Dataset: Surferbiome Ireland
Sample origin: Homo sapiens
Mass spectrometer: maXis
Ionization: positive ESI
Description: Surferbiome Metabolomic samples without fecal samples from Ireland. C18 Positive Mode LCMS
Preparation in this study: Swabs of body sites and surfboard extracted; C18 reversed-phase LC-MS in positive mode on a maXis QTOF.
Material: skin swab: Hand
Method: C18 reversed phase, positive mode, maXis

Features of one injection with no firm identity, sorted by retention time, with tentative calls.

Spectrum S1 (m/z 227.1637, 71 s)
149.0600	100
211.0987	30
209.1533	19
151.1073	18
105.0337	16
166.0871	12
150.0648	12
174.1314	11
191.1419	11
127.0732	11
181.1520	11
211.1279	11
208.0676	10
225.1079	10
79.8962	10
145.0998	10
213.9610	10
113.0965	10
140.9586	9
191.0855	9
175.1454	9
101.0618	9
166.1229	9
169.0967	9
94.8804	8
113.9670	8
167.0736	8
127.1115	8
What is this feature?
Ion formula probably C13H23O3+. A better scan would help confirm this. Some main peaks are unassigned, so the spectrum may be mixed.

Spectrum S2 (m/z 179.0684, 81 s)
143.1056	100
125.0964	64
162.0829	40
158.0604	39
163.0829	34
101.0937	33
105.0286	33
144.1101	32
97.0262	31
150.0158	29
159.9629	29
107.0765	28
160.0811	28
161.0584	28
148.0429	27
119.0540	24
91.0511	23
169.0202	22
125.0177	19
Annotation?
Precursor loses H2O to 161.0584.

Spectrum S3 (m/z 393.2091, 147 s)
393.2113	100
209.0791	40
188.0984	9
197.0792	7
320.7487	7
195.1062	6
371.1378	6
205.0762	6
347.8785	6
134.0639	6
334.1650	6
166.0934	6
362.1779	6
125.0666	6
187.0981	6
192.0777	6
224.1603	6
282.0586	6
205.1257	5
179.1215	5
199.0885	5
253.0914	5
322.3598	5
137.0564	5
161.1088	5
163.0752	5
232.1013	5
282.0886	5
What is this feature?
Ion formula probably C16H34NaO9+. Another ion of the same compound would help confirm this.

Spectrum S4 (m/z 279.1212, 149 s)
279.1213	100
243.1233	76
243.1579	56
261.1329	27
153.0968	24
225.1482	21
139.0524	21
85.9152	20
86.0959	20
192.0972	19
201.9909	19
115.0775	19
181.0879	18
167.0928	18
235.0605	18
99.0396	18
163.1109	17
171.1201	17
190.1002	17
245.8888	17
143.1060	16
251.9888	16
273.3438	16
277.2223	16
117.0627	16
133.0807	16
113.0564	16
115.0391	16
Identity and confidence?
By mass alone: 115.0391 C5H7O3+, 86.0959 C5H12N+. Possible markers: 86.0959 (leucine or isoleucine immonium).

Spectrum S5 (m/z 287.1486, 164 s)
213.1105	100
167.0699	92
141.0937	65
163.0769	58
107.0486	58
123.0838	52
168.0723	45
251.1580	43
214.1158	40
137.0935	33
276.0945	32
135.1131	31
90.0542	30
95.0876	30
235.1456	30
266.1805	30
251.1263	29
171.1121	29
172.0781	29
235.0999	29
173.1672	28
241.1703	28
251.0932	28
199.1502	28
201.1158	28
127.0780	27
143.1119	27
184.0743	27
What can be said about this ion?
Precursor loses 2 H2O to 251.1263. By mass alone: 90.0542 C3H8NO2+.

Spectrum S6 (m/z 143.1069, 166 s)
125.0964	100	C8H13O+ (H2O lost)
143.1056	83	C8H15O2+ precursor
97.1007	45	C7H13+ (CH2O2 lost)
107.0846	18	C8H11+ (2 H2O lost)
126.0964	14
98.1040	10
125.0333	9
83.0851	8	C6H11+ (C2H4O2 lost)
82.0732	8
81.0677	8
86.9074	8
79.0544	7	C6H7+ (C2H8O2 lost)
126.1226	7
97.0731	7
125.1222	7
82.9580	7
105.0510	6
107.1046	6
101.0017	5
83.0449	5
127.0745	5	C7H11O2+ (CH4 lost)
121.0468	4
124.9577	3
Which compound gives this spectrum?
C8H15O2+; most likely C8H14O2 as [M+H]+. No structure assigned. A better scan would help confirm this.
Ranked candidates for C8H14O2 [M+H]+: 4,6-dimethyloxepan-2-one, CC1COC(=O)CC(C)C1: 0.10 | CCCC1CCCC(=O)O1: 0.09 | gamma-Octanolactone, CCCCC1CCC(=O)O1: 0.06 | other: 0.75

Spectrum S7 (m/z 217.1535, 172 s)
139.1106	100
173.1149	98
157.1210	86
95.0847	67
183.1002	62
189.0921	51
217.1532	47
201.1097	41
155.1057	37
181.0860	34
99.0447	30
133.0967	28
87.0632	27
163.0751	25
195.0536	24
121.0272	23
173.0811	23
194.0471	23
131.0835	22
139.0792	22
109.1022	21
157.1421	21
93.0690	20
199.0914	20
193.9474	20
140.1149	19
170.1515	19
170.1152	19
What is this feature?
By mass alone: 133.0967 C5H13N2O2+, 99.0447 C5H7O2+.

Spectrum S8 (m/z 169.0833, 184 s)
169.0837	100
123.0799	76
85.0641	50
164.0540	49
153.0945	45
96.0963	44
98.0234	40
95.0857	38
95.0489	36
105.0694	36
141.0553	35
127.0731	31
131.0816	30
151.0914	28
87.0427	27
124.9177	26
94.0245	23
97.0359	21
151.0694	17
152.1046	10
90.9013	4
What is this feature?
Ion formula probably C7H14NaO3+. Possibly formed in the source.

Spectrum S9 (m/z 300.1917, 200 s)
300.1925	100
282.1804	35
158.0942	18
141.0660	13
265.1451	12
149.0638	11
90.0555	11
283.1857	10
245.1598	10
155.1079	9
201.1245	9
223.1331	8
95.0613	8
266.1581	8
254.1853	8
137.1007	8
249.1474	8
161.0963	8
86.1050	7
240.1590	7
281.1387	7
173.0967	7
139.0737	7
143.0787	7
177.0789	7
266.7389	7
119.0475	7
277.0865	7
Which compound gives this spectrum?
Ranked ion formulas (unconfirmed): C14H26N3O4+, score 0.85. Top candidate: [M+H]+ of C14H25N3O4. Assuming C14H26N3O4+: fragments: 282.1804 C14H24N3O3+, 254.1853 C13H24N3O2+, 240.1590 C13H22NO3+, 223.1331 C13H19O3+, 201.1245 C9H17N2O3+, 173.0967 C12H13O+, 161.0963 C11H13O+, 141.0660 C6H9N2O2+, 95.0613 C5H7N2+, 90.0555 C3H8NO2+. Precursor loses H2O to 282.1804, CH2O2 to 254.1853.

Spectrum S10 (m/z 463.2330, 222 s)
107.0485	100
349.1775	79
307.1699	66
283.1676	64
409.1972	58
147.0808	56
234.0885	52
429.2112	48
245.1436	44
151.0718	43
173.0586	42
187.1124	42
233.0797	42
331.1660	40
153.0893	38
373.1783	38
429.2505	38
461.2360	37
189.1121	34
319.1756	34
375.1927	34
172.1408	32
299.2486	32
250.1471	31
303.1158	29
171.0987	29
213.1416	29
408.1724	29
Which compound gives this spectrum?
The ion is C25H35O8+. A better scan would help confirm this.

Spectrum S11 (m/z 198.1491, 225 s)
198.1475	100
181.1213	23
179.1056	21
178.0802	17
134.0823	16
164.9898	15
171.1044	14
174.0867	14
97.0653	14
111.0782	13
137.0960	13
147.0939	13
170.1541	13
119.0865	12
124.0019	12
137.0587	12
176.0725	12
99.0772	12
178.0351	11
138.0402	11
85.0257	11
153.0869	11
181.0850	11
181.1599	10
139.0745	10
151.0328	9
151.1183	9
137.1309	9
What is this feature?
C11H20NO2+; most likely C11H19NO2 as [M+H]+. No structure assigned. Some main peaks are unassigned, so the spectrum may be mixed.

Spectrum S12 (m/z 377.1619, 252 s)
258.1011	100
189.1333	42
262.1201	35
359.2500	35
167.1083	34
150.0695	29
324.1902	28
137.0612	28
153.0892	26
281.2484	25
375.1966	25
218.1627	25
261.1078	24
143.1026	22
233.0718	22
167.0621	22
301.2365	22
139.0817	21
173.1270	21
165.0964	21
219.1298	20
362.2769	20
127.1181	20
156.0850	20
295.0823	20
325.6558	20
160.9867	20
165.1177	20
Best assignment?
No confident match or formula.

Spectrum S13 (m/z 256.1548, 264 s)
163.0753	100	C10H11O2+ (C3H11NO2 lost)
239.1284	26	C13H19O4+ (NH3 lost)
117.0905	19	C6H13O2+ (C7H9NO2 lost)
105.0327	18	C7H5O+ (C6H17NO3 lost)
240.1289	17
236.0950	12
164.0784	11
109.1016	8	C8H13+ (C5H9NO4 lost)
219.2152	7
237.1841	7
237.2234	6
202.0900	4
105.0495	4
95.0851	4
137.8467	4
211.1790	4
177.1347	4
226.9281	4
127.1249	4
217.2067	3
245.0718	3
113.0607	3
219.1445	3
93.0696	3
99.0783	3
136.8868	3
223.1351	3
99.0417	3
Identity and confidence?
The ion is C13H22NO4+. A better scan would help confirm this.

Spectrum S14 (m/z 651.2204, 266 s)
337.1043	100	C18H18NaO5+
338.1068	20
649.3610	15
338.1673	14	C25H22O+•
649.3063	11
441.2836	11
309.1651	10	C24H21+
337.1604	9
365.1314	8
231.1366	7
179.0872	7
219.1091	7
352.7155	7
307.1678	7
336.2290	7
245.1346	7	C10H22NaO5+
227.1291	7	C12H19O4+
337.2212	7
615.3054	7
463.2805	6
633.3632	6
255.1416	6
612.2963	6
109.0658	6	C7H9O+
387.1304	6	C17H23O10+
426.7489	6
447.1158	6
608.3137	6
Best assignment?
Ion formula probably C36H36NaO10+.

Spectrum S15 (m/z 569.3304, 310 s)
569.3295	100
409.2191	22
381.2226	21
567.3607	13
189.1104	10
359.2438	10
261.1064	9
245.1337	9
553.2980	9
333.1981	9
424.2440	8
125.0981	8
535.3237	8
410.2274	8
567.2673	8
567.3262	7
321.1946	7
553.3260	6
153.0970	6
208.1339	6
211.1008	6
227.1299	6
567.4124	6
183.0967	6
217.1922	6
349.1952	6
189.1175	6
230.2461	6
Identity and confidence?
Ion formula probably C28H50NaO10+. Another ion of the same compound would help confirm this.

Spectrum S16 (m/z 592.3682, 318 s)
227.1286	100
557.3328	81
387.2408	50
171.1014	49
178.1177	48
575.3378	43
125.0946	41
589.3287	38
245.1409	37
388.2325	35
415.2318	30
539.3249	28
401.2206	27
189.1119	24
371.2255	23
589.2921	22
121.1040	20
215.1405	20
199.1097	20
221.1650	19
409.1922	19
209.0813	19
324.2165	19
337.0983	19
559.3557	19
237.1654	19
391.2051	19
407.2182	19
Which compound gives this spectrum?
The ion is C29H54NO11+. A better scan would help confirm this.

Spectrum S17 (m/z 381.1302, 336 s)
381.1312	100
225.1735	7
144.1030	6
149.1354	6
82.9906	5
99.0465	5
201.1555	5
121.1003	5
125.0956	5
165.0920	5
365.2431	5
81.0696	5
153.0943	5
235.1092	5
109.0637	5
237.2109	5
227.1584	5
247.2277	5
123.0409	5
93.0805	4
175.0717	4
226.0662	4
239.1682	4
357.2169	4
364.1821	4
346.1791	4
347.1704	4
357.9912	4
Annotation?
Ion formula probably C20H22NaO6+. A better scan would help confirm this.

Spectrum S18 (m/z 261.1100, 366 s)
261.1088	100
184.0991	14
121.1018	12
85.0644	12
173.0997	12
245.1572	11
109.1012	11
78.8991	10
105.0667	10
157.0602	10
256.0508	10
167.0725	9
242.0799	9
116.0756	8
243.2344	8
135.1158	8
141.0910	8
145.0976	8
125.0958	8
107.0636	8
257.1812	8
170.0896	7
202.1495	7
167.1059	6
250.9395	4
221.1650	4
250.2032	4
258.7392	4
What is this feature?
Ion formula probably C13H18NaO4+.

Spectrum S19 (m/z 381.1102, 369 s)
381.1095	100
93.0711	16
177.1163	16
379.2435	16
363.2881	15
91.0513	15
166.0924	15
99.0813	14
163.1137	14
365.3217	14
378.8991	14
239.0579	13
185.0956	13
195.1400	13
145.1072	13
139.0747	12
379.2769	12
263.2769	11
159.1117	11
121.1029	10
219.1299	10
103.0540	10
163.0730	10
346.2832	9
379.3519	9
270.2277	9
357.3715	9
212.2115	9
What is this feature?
By mass alone: 103.0540 C8H7+, 99.0813 C6H11O+.
